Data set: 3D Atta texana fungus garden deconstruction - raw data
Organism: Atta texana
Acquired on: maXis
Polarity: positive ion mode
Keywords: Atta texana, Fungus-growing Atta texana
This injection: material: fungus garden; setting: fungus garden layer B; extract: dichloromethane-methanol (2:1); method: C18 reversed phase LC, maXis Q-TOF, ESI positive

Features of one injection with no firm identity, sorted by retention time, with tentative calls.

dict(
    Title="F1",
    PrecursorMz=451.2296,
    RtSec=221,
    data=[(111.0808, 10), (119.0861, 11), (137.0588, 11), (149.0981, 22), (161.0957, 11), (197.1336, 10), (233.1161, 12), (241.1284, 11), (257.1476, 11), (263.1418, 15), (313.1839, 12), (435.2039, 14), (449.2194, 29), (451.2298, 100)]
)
Best ion formula, uncertain: C24H35O8+. A better scan would help confirm this.

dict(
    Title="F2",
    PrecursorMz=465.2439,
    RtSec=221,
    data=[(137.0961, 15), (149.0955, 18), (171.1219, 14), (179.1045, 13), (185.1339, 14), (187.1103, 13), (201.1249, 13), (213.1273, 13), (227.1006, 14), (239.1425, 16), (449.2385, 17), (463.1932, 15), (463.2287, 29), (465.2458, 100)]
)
Best ion formula, uncertain: C23H38NaO8+. A better scan would help confirm this.
Fragment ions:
  465.2458 precursor
  239.1425 C17H19O+
  213.1273 C15H17O+
  201.1249 C12H18NaO+
  179.1045 C9H16NaO2+
  149.0955 C10H13O+
  137.0961 C9H13O+

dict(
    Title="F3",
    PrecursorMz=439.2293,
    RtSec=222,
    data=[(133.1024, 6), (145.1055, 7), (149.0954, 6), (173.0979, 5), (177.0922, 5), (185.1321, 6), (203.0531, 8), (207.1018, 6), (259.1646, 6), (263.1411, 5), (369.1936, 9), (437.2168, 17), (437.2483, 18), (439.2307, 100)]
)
Best ion formula, uncertain: C21H36NaO8+. A better scan would help confirm this.

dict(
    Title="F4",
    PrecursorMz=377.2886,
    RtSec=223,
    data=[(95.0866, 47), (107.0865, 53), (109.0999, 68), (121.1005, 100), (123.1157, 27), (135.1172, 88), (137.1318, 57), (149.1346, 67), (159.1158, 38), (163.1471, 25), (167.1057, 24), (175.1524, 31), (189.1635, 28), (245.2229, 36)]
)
Best ion formula, uncertain: C20H41O6+. This ion alone may not settle the call.

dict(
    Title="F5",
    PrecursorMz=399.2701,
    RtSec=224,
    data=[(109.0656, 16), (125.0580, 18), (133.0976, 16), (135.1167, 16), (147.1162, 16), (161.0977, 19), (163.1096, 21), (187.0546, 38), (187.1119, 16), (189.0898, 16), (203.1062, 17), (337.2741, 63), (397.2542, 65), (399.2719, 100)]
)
Low-mass fragments fit 147.1162 C11H15+, 135.1167 C10H15+.

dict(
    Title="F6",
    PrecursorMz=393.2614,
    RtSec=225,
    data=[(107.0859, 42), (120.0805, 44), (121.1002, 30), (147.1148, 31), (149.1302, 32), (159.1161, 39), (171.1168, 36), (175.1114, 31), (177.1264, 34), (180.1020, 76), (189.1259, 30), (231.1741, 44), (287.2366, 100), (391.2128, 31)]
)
Low-mass fragments fit 171.1168 C13H15+, 159.1161 C12H15+, 120.0805 C8H10N+, 107.0859 C8H11+.

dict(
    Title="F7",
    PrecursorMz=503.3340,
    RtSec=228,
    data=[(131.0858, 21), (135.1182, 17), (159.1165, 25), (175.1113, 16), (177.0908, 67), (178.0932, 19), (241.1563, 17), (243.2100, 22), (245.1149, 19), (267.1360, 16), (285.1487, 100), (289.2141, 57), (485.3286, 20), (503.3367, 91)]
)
The ion is C30H47O6+. A better scan would help confirm this.

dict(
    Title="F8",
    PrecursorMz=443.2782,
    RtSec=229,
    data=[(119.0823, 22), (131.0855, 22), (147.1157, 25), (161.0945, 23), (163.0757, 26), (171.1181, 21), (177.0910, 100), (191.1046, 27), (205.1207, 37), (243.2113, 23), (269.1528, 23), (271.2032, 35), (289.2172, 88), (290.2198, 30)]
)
Best ion formula, uncertain: C27H39O5+.

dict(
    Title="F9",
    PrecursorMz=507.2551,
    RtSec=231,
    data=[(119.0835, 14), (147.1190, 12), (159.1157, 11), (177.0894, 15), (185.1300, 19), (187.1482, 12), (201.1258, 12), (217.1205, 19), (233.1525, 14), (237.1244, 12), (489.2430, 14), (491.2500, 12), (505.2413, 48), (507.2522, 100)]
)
Losses from the precursor: H2O to 489.2430.

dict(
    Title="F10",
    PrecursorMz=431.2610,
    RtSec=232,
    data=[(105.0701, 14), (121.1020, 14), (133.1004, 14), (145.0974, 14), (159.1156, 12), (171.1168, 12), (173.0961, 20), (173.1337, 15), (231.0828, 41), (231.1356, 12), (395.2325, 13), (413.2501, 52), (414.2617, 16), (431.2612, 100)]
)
Likely formula C20H40O8 ([M+Na]+, ion C20H40NaO8+). A better scan would help confirm this.
Fragment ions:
  431.2612 precursor
  413.2501 C20H38NaO7+
  231.0828 C8H16NaO6+
  173.0961 C12H13O+
  171.1168 C13H15+
  133.1004 C10H13+
  121.1020 C9H13+
  105.0701 C8H9+

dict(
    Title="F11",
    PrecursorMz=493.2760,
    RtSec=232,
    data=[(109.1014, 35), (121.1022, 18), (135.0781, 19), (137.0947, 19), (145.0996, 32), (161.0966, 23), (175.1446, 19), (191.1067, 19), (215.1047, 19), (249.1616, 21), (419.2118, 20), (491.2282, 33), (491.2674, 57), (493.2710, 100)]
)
Low-mass fragments fit 109.1014 C8H13+.

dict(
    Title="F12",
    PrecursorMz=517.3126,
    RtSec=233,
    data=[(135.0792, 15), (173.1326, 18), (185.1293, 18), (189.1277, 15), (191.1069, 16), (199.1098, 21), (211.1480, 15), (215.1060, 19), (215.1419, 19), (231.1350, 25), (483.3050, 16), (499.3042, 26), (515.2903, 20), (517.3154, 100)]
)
Best ion formula, uncertain: C28H46NaO7+.
Fragment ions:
  517.3154 precursor
  499.3042 C28H44NaO6+
  231.1350 C13H20NaO2+
  215.1419 C15H19O+
  215.1060 C14H15O2+
  211.1480 C16H19+
  199.1098 C12H16NaO+
  191.1069 C12H15O2+
  189.1277 C13H17O+
  173.1326 C13H17+

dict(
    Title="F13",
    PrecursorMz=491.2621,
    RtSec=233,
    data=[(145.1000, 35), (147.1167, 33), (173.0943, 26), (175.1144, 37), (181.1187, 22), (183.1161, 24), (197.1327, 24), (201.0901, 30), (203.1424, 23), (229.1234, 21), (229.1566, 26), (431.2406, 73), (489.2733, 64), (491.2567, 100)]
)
Losses from the precursor: C2H4O2 to 431.2406. Low-mass fragments fit 147.1167 C11H15+.

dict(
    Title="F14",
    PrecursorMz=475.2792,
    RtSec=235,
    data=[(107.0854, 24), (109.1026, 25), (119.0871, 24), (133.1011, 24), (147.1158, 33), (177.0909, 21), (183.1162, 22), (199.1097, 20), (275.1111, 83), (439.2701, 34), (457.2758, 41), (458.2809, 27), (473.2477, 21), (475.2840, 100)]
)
Low-mass fragments fit 133.1011 C10H13+, 107.0854 C8H11+.

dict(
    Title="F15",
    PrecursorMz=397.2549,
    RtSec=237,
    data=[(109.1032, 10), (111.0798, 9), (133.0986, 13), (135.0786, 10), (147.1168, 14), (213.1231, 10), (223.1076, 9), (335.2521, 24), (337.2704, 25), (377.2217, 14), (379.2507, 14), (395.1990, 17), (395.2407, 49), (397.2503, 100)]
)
Low-mass fragments fit 147.1168 C11H15+.

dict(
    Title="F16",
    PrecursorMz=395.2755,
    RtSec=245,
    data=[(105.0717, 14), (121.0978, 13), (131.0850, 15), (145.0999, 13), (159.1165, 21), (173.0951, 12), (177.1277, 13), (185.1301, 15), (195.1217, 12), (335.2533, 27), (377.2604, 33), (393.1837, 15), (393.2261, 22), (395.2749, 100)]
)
Best ion formula, uncertain: C21H40NaO5+. This ion alone may not settle the call.

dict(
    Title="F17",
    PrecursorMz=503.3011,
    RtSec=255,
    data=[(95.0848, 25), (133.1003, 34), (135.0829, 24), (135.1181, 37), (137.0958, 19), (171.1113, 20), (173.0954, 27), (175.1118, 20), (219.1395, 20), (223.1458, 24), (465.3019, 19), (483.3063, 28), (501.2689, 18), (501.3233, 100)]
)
Best ion formula, uncertain: C29H43O7+.

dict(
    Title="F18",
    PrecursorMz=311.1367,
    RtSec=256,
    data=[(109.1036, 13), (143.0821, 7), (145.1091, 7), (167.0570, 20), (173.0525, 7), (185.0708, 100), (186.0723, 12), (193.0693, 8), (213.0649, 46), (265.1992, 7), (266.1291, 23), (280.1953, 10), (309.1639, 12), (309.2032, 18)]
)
Best ion formula, uncertain: C18H19N2O3+. A better scan would help confirm this.
Fragment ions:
  213.0649 C12H9N2O2+
  185.0708 C11H9N2O+
  167.0570 C8H9NO3+•
  143.0821 C6H11N2O2+

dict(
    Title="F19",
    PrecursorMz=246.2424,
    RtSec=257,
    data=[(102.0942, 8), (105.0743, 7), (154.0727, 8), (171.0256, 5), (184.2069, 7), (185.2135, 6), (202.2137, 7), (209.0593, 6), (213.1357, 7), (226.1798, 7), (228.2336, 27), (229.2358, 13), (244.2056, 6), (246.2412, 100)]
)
Best ion formula, uncertain: C14H32NO2+.

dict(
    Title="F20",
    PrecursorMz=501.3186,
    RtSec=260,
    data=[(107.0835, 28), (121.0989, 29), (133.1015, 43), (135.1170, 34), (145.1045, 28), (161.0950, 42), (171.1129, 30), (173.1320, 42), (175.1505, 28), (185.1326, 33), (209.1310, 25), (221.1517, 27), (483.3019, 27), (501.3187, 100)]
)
Best ion formula, uncertain: C30H45O6+.

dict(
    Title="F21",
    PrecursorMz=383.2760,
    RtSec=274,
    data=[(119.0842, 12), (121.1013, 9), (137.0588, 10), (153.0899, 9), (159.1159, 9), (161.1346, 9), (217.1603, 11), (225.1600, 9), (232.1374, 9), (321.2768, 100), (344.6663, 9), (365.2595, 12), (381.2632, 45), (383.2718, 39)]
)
Best ion formula, uncertain: C20H40NaO5+. This ion alone may not settle the call.
Fragment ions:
  321.2768 C19H38NaO2+
  159.1159 C12H15+
  153.0899 C9H13O2+
  137.0588 C8H9O2+
  121.1013 C9H13+

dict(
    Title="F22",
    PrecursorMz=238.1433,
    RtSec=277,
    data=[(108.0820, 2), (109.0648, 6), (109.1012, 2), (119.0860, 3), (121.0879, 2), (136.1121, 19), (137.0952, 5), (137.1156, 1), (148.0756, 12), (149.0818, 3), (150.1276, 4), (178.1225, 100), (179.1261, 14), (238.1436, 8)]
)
Likely formula C13H19NO3 ([M+H]+, ion C13H20NO3+).
Fragment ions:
  238.1436 precursor
  178.1225 C11H16NO+
  150.1276 C10H16N+
  148.0756 C9H10NO+
  137.0952 C9H13O+
  136.1121 C9H14N+
  109.0648 C7H9O+

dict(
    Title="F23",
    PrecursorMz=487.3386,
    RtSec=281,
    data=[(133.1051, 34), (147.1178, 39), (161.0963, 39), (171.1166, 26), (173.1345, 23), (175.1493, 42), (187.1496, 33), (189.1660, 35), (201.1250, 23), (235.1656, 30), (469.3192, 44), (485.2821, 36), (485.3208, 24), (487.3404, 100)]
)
The ion is C30H47O5+. A better scan would help confirm this.

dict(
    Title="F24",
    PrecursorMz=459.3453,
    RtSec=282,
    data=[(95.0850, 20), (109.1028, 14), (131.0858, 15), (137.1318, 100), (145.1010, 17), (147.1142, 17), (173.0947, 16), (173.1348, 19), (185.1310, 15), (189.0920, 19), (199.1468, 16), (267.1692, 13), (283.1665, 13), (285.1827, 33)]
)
Best ion formula, uncertain: C29H47O4+.

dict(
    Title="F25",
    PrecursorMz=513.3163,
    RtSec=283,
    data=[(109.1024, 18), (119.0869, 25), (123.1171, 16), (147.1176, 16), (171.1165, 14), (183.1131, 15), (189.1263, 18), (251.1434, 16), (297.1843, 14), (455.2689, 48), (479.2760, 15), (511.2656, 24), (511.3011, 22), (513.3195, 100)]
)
Best ion formula, uncertain: C29H46NaO6+. A better scan would help confirm this.

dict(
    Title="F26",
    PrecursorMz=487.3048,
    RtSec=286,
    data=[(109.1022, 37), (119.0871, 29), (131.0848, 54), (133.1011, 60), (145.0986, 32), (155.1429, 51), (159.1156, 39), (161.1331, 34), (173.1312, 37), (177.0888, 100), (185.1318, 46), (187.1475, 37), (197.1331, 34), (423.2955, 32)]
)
The ion is C29H43O6+.

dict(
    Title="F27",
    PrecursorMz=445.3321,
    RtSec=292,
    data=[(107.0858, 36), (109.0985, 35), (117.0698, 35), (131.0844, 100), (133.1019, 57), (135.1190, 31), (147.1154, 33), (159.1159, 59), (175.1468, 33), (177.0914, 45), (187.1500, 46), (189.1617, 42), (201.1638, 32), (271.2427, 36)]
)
[M+H]+ of C28H44O4; a weak lead is CCC=CCC=CCC=CCC=CCC=CCCCC(=O)OC(CCCCC)CC(=O)O or something close to it. A better scan would help confirm this.
Fragment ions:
  271.2427 C20H31+
  201.1638 C15H21+
  177.0914 C11H13O2+
  159.1159 C12H15+
  133.1019 C10H13+
  131.0844 C10H11+
  117.0698 C9H9+
  107.0858 C8H11+
Structure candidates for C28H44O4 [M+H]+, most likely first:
  CCC=CCC=CCC=CCC=CCC=CCCCC(=O)OC(CCCCC)CC(=O)O (0.10)
  CCC=CCC=CCC=CCC=CCC=CCCCCCC(=O)OC(CCC)CC(=O)O (0.09)
  other (0.81)

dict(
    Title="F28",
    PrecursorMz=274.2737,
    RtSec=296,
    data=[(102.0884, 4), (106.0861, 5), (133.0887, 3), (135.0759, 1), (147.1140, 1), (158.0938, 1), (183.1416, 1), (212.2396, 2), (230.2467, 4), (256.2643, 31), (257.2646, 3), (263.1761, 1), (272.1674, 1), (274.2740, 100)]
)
The ion is C16H36NO2+. A better scan would help confirm this.
Fragment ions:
  274.2740 precursor
  256.2643 C16H34NO+
  230.2467 C14H32NO+
  106.0861 C4H12NO2+
Structure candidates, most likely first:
  Palmitic acid, CCCCCCCCCCCCCCCC(=O)O as [M+NH4]+ (0.23)
  Lauryldiethanolamine, CCCCCCCCCCCCN(CCO)CCO as [M+H]+ (0.08)
  other (0.69)

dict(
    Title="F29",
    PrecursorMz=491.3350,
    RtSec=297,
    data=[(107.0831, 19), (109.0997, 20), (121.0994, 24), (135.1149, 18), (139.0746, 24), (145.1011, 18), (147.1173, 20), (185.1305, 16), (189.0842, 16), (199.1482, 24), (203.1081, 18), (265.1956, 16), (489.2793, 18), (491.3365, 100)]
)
Best ion formula, uncertain: C29H47O6+. A better scan would help confirm this.
